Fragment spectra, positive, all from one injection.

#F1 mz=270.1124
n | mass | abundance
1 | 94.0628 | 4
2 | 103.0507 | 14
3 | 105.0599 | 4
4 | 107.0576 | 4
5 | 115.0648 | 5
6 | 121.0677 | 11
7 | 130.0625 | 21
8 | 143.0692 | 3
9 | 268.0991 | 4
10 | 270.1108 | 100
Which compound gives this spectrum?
Likely formula C16H15NO3 ([M+H]+, ion C16H16NO3+). Retention time: 8.5 min.

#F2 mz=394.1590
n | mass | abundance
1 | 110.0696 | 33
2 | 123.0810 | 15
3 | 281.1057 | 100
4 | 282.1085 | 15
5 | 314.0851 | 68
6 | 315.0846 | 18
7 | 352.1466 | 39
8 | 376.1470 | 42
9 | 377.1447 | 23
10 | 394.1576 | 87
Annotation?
Neutral losses: H2O to 376.1470, C2H2O to 352.1466. Low-mass fragments fit 123.0810 C8H11O+. Candidate ion formulas, none certain: C19H22F2N3O4+ (score 0.42, explains 86%). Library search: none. Retention time: 8.5 min.

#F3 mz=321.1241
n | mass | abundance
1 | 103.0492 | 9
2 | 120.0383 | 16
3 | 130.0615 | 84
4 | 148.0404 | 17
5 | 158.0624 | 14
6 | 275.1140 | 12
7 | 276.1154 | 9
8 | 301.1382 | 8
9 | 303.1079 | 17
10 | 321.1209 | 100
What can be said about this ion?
Likely formula C19H16N2O3 ([M+H]+, ion C19H17N2O3+). Retention time: 8.1 min.

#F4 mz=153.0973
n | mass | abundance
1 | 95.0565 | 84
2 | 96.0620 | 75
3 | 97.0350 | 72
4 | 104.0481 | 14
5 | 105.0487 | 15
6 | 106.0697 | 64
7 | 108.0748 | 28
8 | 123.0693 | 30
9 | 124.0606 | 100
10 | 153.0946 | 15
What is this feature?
Neutral losses: CH3NO to 108.0748, C4H8 to 97.0350. No confident formula. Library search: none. Retention time: 8.7 min.

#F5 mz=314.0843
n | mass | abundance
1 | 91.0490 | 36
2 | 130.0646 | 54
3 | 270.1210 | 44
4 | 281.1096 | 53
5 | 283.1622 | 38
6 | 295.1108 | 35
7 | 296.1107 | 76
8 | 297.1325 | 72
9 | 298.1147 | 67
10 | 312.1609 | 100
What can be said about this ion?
Low-mass fragments fit 130.0646 C9H8N+. Commonly read as 130.0646 (indole methylene), though other structures fit. No confident formula. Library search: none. Retention time: 8.4 min.

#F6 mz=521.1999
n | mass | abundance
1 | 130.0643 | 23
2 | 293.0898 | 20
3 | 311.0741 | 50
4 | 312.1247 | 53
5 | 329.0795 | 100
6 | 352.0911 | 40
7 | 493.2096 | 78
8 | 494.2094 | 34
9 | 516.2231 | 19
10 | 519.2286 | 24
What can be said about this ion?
Low-mass fragments fit 130.0643 C9H8N+. Commonly read as 130.0643 (indole methylene), though other structures fit. No confident formula. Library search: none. Retention time: 8.3 min.

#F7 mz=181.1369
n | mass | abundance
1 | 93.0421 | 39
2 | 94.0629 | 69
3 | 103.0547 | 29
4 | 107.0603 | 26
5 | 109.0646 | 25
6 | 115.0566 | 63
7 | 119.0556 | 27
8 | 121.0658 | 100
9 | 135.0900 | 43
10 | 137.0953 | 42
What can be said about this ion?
No confident formula. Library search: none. Retention time: 8.1 min.

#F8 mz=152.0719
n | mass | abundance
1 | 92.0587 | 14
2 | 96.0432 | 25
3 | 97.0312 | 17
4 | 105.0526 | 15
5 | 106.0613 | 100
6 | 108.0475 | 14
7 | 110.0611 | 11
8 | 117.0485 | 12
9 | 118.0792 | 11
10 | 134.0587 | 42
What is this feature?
Tentative composition C8H10NO2+. This spectrum alone may not be enough to confirm it. Some main peaks are unassigned, so the spectrum may be mixed. Retention time: 8.6 min.

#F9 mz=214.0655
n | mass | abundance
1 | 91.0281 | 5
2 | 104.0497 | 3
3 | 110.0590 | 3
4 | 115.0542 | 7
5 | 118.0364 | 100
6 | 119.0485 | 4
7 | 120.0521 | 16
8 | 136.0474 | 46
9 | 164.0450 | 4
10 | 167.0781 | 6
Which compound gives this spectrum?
No confident formula. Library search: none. Retention time: 8.0 min.

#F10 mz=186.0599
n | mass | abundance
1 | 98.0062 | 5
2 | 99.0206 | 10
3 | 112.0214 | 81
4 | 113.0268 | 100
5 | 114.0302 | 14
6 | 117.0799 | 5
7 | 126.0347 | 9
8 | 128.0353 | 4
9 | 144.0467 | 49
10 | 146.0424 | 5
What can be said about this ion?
Tentative composition C8H12NO2S+. This spectrum alone may not be enough to confirm it. Confidence 0.69. Retention time: 8.4 min.
Structure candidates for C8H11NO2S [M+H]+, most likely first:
- CC(=O)OCCc1scnc1C 0.31
- not listed 0.69
Annotated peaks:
- 98.0062 C4H4NS+
- 112.0214 C5H6NS+
- 144.0467 C6H10NOS+

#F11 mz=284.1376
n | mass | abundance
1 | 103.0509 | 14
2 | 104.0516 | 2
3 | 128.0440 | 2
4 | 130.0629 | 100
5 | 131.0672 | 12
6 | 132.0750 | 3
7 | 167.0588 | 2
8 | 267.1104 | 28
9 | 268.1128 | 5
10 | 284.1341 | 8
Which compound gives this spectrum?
Ion formula C16H18N3O2+; adduct and structure open. Some main peaks are unassigned, so the spectrum may be mixed. Retention time: 8.6 min.

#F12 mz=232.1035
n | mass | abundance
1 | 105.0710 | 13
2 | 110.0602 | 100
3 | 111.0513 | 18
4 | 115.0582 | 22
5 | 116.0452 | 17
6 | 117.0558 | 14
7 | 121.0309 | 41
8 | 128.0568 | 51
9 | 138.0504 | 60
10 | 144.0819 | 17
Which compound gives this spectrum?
No confident formula. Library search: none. Retention time: 8.2 min.

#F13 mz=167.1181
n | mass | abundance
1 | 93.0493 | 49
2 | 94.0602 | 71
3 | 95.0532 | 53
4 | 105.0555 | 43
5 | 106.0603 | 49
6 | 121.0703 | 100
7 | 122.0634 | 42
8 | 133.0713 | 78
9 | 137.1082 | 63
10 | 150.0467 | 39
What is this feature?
Tentative composition C9H15N2O+. Some main peaks are unassigned, so the spectrum may be mixed. Retention time: 8.7 min.

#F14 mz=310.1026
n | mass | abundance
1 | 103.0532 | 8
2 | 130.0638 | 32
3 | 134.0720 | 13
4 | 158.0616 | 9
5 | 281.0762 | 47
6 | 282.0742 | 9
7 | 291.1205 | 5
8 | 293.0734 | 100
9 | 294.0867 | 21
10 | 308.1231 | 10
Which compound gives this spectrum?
Neutral losses: NH3 to 293.0734. Low-mass fragments fit 103.0532 C8H7+. No confident formula. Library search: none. Retention time: 8.1 min.

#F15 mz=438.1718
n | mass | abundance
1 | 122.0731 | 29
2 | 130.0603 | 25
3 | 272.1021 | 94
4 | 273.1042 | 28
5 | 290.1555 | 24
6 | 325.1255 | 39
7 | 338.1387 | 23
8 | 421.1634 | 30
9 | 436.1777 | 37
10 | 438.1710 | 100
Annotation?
No confident formula. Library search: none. Retention time: 8.2 min.

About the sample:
Sample origin: Bacteria (unidentified marine isolate)
MS platform: micrOTOF-Q II
This injection: method: C18 reverse phase, ESI positive, micrOTOF-Q II; extract: ethyl acetate; insecticidal activity class: C; material: bacterial culture extract; medium: A1 liquid medium
Project: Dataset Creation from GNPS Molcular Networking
